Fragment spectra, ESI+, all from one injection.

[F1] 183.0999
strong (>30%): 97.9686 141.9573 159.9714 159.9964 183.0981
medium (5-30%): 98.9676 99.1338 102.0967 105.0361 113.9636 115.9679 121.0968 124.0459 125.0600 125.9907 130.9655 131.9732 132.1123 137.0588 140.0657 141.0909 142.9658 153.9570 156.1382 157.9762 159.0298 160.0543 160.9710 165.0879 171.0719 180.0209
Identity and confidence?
Mass differences fit C2H6O to 137.0588. Fragments with one fitting formula: 132.1123 C5H14N3O+, 125.0600 C7H9O2+. RT = 0.8 min

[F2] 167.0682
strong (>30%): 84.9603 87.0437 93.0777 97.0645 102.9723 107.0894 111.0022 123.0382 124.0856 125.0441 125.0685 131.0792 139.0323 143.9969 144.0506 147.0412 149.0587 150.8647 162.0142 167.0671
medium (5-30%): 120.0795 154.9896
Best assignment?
Mass differences fit H2O to 149.0587. Fragments with one fitting formula: 87.0437 C4H7O2+. RT = 0.9 min

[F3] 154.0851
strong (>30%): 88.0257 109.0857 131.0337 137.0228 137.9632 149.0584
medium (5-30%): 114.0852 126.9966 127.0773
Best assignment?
Best ion formula, uncertain: C8H12NO2+. Some main peaks are unassigned, so the spectrum may be mixed. RT = 1.5 min

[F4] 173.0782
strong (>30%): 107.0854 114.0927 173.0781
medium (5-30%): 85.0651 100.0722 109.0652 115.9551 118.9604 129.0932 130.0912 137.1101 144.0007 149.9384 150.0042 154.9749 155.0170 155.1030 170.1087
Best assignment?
Unknown. RT = 1.6 min

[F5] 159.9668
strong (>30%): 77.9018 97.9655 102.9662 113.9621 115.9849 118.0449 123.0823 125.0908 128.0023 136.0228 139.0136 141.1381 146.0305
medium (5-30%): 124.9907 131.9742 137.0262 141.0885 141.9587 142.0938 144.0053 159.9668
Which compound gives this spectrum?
Mass differences fit CH2O2 to 113.9621. RT = 1.7 min

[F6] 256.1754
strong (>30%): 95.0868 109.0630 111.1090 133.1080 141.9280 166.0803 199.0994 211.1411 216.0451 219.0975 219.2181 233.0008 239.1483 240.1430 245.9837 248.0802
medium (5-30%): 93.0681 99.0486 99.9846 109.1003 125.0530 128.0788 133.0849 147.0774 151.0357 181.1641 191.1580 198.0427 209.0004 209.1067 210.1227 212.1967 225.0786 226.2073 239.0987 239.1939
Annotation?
Mass differences fit NH3 to 239.1483. Best ion formula, uncertain: C10H26NO6+. This scan alone may not settle the call. Some main peaks are unassigned, so the spectrum may be mixed. RT = 2.3 min

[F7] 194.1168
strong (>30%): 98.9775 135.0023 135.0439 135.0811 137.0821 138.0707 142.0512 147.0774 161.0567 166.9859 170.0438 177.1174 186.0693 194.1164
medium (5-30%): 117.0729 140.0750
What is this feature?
Mass differences fit C3H9N to 135.0439. Fragment formulas: 135.0811 C9H11O+, 135.0439 C8H7O2+. C11H16NO2+; most likely C11H15NO2 as [M+H]+. No structure assigned. Some main peaks are unassigned, so the spectrum may be mixed. RT = 2.3 min

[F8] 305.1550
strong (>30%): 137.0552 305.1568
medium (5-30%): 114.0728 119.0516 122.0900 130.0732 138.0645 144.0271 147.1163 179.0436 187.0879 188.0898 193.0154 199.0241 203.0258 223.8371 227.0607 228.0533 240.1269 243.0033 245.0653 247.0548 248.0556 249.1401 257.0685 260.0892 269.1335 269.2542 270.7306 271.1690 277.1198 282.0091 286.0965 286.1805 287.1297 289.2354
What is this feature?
Mass differences fit 2 H2O to 269.1335. Best ion formula, uncertain: C12H26NaO7+. This ion alone may not settle the call. Some main peaks are unassigned, so the spectrum may be mixed. RT = 2.4 min

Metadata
Sample origin: Homo sapiens
Mass spectrometer: maXis
Study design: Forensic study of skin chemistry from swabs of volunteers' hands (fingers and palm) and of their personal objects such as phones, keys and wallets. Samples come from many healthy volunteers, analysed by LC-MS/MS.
Extract: ethanol-water (1:1)
Clinical group: healthy
Material: skin swab, index finger
Method: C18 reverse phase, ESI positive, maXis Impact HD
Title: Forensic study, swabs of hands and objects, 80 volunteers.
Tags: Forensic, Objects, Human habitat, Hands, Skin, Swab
